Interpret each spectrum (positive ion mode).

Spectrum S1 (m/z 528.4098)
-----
57.070 (34) "C4H9+"
59.050 (5) "C3H7O+"
71.086 (39) "C5H11+"
73.066 (8) "C4H9O+"
83.086 (3)
85.101 (25) "C6H13+"
86.097 (2)
87.045 (6) "C4H7O2+"
89.060 (100) "C4H9O2+"
90.063 (3)
104.108 (7)
117.091 (4) "C6H13O2+"
133.086 (31) "C6H13O3+"
177.111 (5)
184.073 (6)
185.080 (4)
-----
Likely CCCCCCCCCCOCCOCCOCCOCCOCCOCCOCCOCCO or a close isomer (C26H54O9, [M+NH4]+). Likely class: Organooxygen compounds. Confidence 0.70.
Structure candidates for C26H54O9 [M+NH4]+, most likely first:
CCCCCCCCCCOCCOCCOCCOCCOCCOCCOCCOCCO: 0.70
not listed: 0.30

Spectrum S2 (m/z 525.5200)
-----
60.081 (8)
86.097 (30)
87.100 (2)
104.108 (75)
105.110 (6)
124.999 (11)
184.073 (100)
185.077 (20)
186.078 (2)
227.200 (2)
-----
Low-mass fragments fit 104.108 C5H14NO+, 86.097 C5H12N+, 60.081 C3H10N+.

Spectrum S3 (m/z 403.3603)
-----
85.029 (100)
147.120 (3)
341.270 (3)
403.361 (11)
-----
Low-mass fragments fit 85.029 C4H5O2+. Candidate ion formulas, none certain: C24H51O2S+, score 0.14.

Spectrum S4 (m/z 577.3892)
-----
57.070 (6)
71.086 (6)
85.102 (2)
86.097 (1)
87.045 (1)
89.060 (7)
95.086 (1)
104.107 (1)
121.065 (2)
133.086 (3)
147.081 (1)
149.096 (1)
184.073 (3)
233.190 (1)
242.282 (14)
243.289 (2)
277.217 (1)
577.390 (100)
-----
Low-mass fragments fit 149.096 C10H13O+, 121.065 C8H9O+, 104.107 C5H14NO+, 89.060 C4H9O2+, 87.045 C4H7O2+, 86.097 C5H12N+, 85.102 C6H13+, 71.086 C5H11+, 57.070 C4H9+.

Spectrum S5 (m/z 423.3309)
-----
57.070 (35) "C4H9+"
71.086 (31) "C5H11+"
73.066 (6) "C4H9O+"
83.086 (4) "C6H11+"
85.101 (29) "C6H13+"
87.045 (3)
89.060 (100) "C4H9O2+"
133.086 (20) "C6H13O3+"
177.113 (2)
-----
[M+H]+ of C22H46O7; a weak lead is CCCCCCCCCCOCCOCCOCCOCCOCCOCCO or something close to it. Likely class: Organooxygen compounds. Confidence 0.60.
Structure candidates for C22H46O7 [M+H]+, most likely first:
CCCCCCCCCCOCCOCCOCCOCCOCCOCCO: 0.60
not listed: 0.40

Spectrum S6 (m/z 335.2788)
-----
57.070 (37) "C4H9+"
71.086 (34) "C5H11+"
73.066 (4) "C4H9O+"
83.086 (4)
85.101 (29) "C6H13+"
89.060 (100)
107.071 (4)
133.086 (20)
151.096 (3)
177.111 (2)
195.123 (4) "C8H19O5+"
-----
[M+H]+ of C18H38O5; a weak lead is 2-[2-[2-(2-decoxyethoxy)ethoxy]ethoxy]ethanol, CCCCCCCCCCOCCOCCOCCOCCO or something close to it. Likely class: Organooxygen compounds. Confidence 0.70.
Structure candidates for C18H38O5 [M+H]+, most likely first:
2-[2-[2-(2-decoxyethoxy)ethoxy]ethoxy]ethanol, CCCCCCCCCCOCCOCCOCCOCCO: 0.70
not listed: 0.30

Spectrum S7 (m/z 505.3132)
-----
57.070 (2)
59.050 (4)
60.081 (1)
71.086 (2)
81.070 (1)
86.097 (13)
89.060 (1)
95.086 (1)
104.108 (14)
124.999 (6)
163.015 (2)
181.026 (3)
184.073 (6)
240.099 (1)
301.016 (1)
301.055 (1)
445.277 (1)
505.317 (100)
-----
Low-mass fragments fit 104.108 C5H14NO+, 95.086 C7H11+, 89.060 C4H9O2+, 86.097 C5H12N+, 81.070 C6H9+, 71.086 C5H11+, 60.081 C3H10N+, 59.050 C3H7O+, 57.070 C4H9+.

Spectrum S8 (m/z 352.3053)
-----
57.070 (30) "C4H9+"
71.086 (30) "C5H11+"
73.066 (3)
83.086 (3)
85.101 (28) "C6H13+"
89.060 (100)
90.063 (2)
99.117 (2)
107.070 (4) "C4H11O3+"
133.086 (28)
151.096 (4)
177.113 (4)
195.123 (11) "C8H19O5+"
239.199 (2)
295.263 (3)
335.280 (3)
-----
[M+NH4]+ of C18H38O5; a weak lead is 2-[2-[2-(2-decoxyethoxy)ethoxy]ethoxy]ethanol, CCCCCCCCCCOCCOCCOCCOCCO or something close to it. Confidence 0.58.
Structure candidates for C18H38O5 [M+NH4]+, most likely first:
2-[2-[2-(2-decoxyethoxy)ethoxy]ethoxy]ethanol, CCCCCCCCCCOCCOCCOCCOCCO: 0.58
2-[2-[2-[2-(8-methylnonoxy)ethoxy]ethoxy]ethoxy]ethanol, CC(C)CCCCCCCOCCOCCOCCOCCO: 0.08
not listed: 0.34

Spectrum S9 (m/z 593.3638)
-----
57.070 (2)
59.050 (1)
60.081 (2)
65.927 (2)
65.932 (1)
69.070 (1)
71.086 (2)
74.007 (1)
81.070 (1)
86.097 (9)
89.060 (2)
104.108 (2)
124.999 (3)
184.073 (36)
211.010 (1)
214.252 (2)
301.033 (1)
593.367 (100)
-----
Low-mass fragments fit 104.108 C5H14NO+, 86.097 C5H12N+, 71.086 C5H11+.

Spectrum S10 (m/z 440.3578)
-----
57.071 (31) "C4H9+"
71.086 (30) "C5H11+"
73.066 (6) "C4H9O+"
83.086 (4)
85.101 (26) "C6H13+"
87.045 (3)
89.060 (100) "C4H9O2+"
99.117 (2)
117.092 (2)
133.086 (31) "C6H13O3+"
177.113 (6) "C8H17O4+"
-----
[M+NH4]+ of C22H46O7; a weak lead is CCCCCCCCCCOCCOCCOCCOCCOCCOCCO or something close to it. Confidence 0.64.
Structure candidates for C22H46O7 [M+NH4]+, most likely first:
CCCCCCCCCCOCCOCCOCCOCCOCCOCCO: 0.64
CC(C)CCCCCCCOCCOCCOCCOCCOCCOCCO: 0.06
not listed: 0.30

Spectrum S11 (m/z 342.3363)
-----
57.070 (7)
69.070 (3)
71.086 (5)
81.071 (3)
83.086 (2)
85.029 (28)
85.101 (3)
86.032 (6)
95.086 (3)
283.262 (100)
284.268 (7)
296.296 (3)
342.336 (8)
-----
Composition C21H44NO2+; not identified further.

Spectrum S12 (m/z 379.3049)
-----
57.070 (36) "C4H9+"
71.086 (32) "C5H11+"
73.066 (6) "C4H9O+"
83.086 (4)
85.101 (29) "C6H13+"
87.045 (2)
89.060 (100) "C4H9O2+"
133.086 (23) "C6H13O3+"
-----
[M+H]+ of C20H42O6; a weak lead is 2-[2-[2-[2-(2-decoxyethoxy)ethoxy]ethoxy]ethoxy]ethanol, CCCCCCCCCCOCCOCCOCCOCCOCCO or something close to it. Confidence 0.63.
Structure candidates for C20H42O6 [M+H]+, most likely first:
2-[2-[2-[2-(2-decoxyethoxy)ethoxy]ethoxy]ethoxy]ethanol, CCCCCCCCCCOCCOCCOCCOCCOCCO: 0.63
CCCCCCC(C)CCOCCOCCOCCOCCOCCO: 0.03
not listed: 0.34

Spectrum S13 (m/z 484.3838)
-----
57.070 (30) "C4H9+"
59.050 (4)
71.086 (35) "C5H11+"
73.066 (7) "C4H9O+"
83.086 (4) "C6H11+"
85.101 (28) "C6H13+"
87.044 (5) "C4H7O2+"
89.060 (100) "C4H9O2+"
99.117 (2)
117.091 (4) "C6H13O2+"
133.086 (32) "C6H13O3+"
177.113 (5) "C8H17O4+"
-----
[M+NH4]+ of C24H50O8; a weak lead is CCCCCCCCCCOCCOCCOCCOCCOCCOCCOCCO or something close to it. Confidence 0.67.
Structure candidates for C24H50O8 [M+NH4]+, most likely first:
CCCCCCCCCCOCCOCCOCCOCCOCCOCCOCCO: 0.67
not listed: 0.33

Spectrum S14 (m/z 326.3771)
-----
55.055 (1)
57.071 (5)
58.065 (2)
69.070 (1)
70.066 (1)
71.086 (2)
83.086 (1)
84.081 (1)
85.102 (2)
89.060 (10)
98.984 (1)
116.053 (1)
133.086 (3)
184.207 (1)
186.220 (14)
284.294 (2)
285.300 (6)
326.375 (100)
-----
Low-mass fragments fit 89.060 C4H9O2+, 85.102 C6H13+, 84.081 C5H10N+, 83.086 C6H11+, 71.086 C5H11+, 70.066 C4H8N+, 69.070 C5H9+, 58.065 C3H8N+, 57.071 C4H9+, 55.055 C4H7+.

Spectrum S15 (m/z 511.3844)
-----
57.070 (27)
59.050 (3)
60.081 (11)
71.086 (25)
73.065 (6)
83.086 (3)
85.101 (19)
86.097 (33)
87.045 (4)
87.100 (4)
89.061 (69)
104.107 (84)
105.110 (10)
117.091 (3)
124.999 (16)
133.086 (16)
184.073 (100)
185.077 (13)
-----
Low-mass fragments fit 104.107 C5H14NO+, 89.061 C4H9O2+, 86.097 C5H12N+, 85.101 C6H13+, 73.065 C4H9O+, 71.086 C5H11+, 60.081 C3H10N+, 57.070 C4H9+.

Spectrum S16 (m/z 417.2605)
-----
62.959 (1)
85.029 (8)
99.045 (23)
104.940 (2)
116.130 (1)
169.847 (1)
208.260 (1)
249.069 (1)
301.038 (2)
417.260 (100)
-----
Low-mass fragments fit 99.045 C5H7O2+, 85.029 C4H5O2+.

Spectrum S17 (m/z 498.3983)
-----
57.071 (35) "C4H9+"
59.050 (11) "C3H7O+"
71.086 (40) "C5H11+"
73.066 (7) "C4H9O+"
83.086 (4)
85.101 (32) "C6H13+"
86.097 (5)
87.045 (7) "C4H7O2+"
89.060 (100) "C4H9O2+"
103.039 (4)
104.107 (10)
117.091 (4) "C6H13O2+"
130.086 (3)
133.086 (34) "C6H13O3+"
177.113 (6) "C8H17O4+"
184.073 (14)
185.077 (6)
186.078 (5)
-----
[M+NH4]+ of C25H52O8; a weak lead is CCCCCCCCCCCOCCOCCOCCOCCOCCOCCOCCO or something close to it. Confidence 0.52.
Structure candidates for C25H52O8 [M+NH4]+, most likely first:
CCCCCCCCCCOCC(C)OCCOCCOCCOCCOCCOCCO: 0.30
CCCCCCCCCCCOCCOCCOCCOCCOCCOCCOCCO: 0.12
not listed: 0.58

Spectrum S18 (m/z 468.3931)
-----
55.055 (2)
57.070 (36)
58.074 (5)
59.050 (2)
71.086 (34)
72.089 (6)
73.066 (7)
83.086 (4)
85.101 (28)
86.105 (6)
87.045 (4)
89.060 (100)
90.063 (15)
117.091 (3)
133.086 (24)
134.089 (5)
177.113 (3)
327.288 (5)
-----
Low-mass fragments fit 89.060 C4H9O2+, 85.101 C6H13+, 73.066 C4H9O+, 71.086 C5H11+, 57.070 C4H9+.

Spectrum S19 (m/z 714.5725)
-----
55.055 (3)
57.034 (9) "C3H5O+"
57.071 (71) "C4H9+"
59.050 (81) "C3H7O+"
69.071 (4) "C5H9+"
71.086 (100) "C5H11+"
72.089 (3)
83.086 (3)
97.101 (4) "C7H13+"
101.097 (3)
103.075 (2)
111.117 (2)
113.132 (4)
117.092 (14) "C6H13O2+"
184.073 (6)
-----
C37H80NO11+; most likely C37H76O11 as [M+NH4]+. No structure assigned. Likely class: Organooxygen compounds. Confidence 0.75.

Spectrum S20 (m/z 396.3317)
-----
57.070 (31) "C4H9+"
71.086 (33) "C5H11+"
73.066 (5) "C4H9O+"
83.086 (4) "C6H11+"
85.101 (29) "C6H13+"
89.060 (100) "C4H9O2+"
133.086 (31) "C6H13O3+"
177.113 (4)
239.148 (3)
-----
[M+NH4]+ of C20H42O6; a weak lead is 2-[2-[2-[2-(2-decoxyethoxy)ethoxy]ethoxy]ethoxy]ethanol, CCCCCCCCCCOCCOCCOCCOCCOCCO or something close to it. Confidence 0.52.
Structure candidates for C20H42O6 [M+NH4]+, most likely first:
2-[2-[2-[2-(2-decoxyethoxy)ethoxy]ethoxy]ethoxy]ethanol, CCCCCCCCCCOCCOCCOCCOCCOCCO: 0.52
CCCCC(C)CCCCOCCOCCOCCOCCOCCO: 0.06
CCCCCCC(C)CCOCCOCCOCCOCCOCCO: 0.05
CC(C)CCCCCCCOCCOCCOCCOCCOCCO: 0.04
CCCCCC(C)CCCOCCOCCOCCOCCOCCO: 0.04
not listed: 0.29

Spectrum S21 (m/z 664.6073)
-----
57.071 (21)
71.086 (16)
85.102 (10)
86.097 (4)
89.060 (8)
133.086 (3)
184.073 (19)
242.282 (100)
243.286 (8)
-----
Low-mass fragments fit 89.060 C4H9O2+, 85.102 C6H13+, 71.086 C5H11+, 57.071 C4H9+.

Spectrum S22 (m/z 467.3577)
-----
57.070 (34) "C4H9+"
71.086 (34) "C5H11+"
73.066 (8) "C4H9O+"
83.086 (4)
85.101 (30) "C6H13+"
87.045 (4) "C4H7O2+"
89.060 (100) "C4H9O2+"
117.091 (3)
133.086 (24) "C6H13O3+"
177.113 (3)
-----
[M+H]+ of C24H50O8; a weak lead is CCCCCCCCCCOCCOCCOCCOCCOCCOCCOCCO or something close to it. Likely class: Organooxygen compounds. Confidence 0.56.
Structure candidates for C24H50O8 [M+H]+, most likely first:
CCCCCCCCCCOCCOCCOCCOCCOCCOCCOCCO: 0.56
not listed: 0.44

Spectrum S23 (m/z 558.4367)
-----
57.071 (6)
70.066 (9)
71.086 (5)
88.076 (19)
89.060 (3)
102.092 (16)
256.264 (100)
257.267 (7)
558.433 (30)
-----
Candidate ion formulas, none certain: C31H60NO7+, score 0.84. Assuming C31H60NO7+: main product ions: 256.264 C16H34NO+, 102.092 C5H12NO+, 88.076 C4H10NO+, 71.086 C5H11+, 70.066 C4H8N+, 57.071 C4H9+.

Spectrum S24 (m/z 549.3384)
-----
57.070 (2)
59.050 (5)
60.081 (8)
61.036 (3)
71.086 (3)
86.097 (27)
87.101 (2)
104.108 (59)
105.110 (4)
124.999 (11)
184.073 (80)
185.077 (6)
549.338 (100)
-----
Low-mass fragments fit 104.108 C5H14NO+, 86.097 C5H12N+, 60.081 C3H10N+, 59.050 C3H7O+.

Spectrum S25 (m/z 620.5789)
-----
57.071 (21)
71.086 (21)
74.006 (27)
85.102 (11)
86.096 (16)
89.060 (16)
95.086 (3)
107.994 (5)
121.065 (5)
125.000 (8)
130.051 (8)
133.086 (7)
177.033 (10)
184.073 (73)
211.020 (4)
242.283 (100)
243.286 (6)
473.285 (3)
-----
Low-mass fragments fit 133.086 C6H13O3+, 130.051 C5H8NO3+, 89.060 C4H9O2+, 86.096 C5H12N+, 85.102 C6H13+, 71.086 C5H11+.

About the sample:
Source given for the study: Rattus norvegicus
Acquired on: Thermo Q Exactive HF-X Orbitrap
Method: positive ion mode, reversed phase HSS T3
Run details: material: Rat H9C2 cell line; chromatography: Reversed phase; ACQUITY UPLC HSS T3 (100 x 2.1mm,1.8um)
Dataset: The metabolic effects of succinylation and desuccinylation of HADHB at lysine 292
